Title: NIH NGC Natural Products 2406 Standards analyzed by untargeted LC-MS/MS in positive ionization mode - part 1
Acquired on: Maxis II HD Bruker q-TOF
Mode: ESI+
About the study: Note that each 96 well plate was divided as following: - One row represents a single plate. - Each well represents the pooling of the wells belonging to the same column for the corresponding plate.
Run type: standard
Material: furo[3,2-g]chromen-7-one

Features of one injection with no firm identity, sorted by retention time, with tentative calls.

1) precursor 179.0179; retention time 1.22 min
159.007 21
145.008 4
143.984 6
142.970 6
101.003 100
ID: Best ion formula, uncertain: C4H12NaO2S2+.

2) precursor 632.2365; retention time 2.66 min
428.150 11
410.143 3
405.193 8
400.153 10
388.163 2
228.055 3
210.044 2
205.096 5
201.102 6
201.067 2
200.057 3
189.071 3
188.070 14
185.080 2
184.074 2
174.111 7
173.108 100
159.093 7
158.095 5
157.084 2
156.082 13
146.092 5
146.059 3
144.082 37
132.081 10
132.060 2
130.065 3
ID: Best ion formula, uncertain: C31H38NO13+. Another ion of the same compound would help confirm this. Much of the strong signal is not assigned to this ion.

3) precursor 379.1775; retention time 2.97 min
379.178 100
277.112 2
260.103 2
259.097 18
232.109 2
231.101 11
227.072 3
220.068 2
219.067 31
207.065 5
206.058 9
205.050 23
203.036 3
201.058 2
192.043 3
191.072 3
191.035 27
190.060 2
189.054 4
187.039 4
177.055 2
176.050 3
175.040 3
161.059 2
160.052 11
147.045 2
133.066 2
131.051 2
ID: Main product ions: 259.097 C15H15O4+, 231.101 C14H15O3+, 219.067 C12H11O4+, 207.065 C11H11O4+, 205.050 C11H9O4+, 191.035 C10H7O4+. Tentatively COc1cc2oc(=O)ccc2cc1C(OC(=O)CC(C)C)C(O)C(C)(C)O or a related isomer (C20H26O7, [M+H]+). Class: Coumarins and derivatives.
Candidates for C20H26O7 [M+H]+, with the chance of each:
0.27 COc1cc2oc(=O)ccc2cc1C(O)C(OC(=O)CC(C)C)C(C)(C)O
0.16 COc1cc2oc(=O)ccc2cc1C(OC(=O)CC(C)C)C(O)C(C)(C)O
0.04 CCC(C)C(=O)OC(C(O)c1cc2ccc(=O)oc2cc1OC)C(C)(C)O
0.53 something else

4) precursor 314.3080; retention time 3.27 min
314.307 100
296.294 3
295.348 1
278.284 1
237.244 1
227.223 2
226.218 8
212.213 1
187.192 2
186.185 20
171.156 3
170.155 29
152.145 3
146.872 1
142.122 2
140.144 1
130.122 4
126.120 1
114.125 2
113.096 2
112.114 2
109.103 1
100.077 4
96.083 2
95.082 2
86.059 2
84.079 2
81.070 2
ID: Main product ions: 226.218 C14H28NO+, 186.185 C11H24NO+, 170.155 C10H20NO+, 152.145 C10H18N+, 130.122 C7H16NO+, 100.077 C5H10NO+. Best ion formula, uncertain: C19H40NO2+.

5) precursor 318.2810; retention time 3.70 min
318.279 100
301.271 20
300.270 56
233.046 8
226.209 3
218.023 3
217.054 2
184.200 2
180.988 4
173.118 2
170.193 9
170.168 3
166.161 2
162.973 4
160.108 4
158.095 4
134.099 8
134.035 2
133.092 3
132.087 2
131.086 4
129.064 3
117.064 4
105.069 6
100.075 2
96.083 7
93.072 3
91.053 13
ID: Best ion formula, uncertain: C21H36NO+.

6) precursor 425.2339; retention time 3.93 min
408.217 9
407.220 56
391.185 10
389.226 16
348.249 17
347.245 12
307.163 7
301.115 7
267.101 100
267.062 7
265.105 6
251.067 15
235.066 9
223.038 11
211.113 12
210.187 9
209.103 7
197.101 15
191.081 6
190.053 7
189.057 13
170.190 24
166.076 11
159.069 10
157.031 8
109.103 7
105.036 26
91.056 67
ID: Composition C26H33O5+; not identified further. A better scan would help confirm this.

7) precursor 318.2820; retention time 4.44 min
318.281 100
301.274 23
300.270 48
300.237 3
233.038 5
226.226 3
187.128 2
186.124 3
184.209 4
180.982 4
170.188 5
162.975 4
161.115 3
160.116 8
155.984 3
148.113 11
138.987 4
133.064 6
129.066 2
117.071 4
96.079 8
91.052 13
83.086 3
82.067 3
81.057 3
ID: Best ion formula, uncertain: C21H36NO+.

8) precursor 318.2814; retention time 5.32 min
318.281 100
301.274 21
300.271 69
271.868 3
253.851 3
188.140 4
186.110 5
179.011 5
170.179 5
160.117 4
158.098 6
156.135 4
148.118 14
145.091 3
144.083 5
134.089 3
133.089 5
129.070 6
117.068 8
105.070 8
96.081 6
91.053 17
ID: Peaks explained: 300.271 C21H34N+, 158.098 C11H12N+, 129.070 C10H9+, 105.070 C8H9+, 96.081 C6H10N+, 91.053 C7H7+. Best ion formula, uncertain: C21H36NO+.

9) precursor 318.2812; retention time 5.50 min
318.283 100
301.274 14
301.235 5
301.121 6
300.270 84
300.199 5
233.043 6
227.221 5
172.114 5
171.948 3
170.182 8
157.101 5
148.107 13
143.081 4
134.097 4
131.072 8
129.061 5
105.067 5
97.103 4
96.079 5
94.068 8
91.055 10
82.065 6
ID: Fragments: 300.270 C21H34N+, 91.055 C7H7+. Best ion formula, uncertain: C21H36NO+.

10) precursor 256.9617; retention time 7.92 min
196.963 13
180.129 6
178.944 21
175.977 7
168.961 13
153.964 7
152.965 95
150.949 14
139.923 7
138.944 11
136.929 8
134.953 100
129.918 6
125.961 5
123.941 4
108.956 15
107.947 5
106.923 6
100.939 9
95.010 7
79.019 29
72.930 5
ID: Likely inorganic or metal-containing ion.

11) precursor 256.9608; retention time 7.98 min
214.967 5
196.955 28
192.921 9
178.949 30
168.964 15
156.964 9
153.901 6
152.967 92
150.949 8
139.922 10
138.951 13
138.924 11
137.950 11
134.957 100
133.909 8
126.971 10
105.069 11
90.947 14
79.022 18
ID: Likely inorganic or metal-containing ion.

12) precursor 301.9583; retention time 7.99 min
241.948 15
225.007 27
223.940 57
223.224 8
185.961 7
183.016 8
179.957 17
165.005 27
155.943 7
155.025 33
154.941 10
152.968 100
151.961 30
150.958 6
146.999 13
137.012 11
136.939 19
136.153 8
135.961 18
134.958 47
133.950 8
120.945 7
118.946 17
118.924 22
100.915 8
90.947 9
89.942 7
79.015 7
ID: Likely inorganic or metal-containing ion. A better scan would help confirm this.
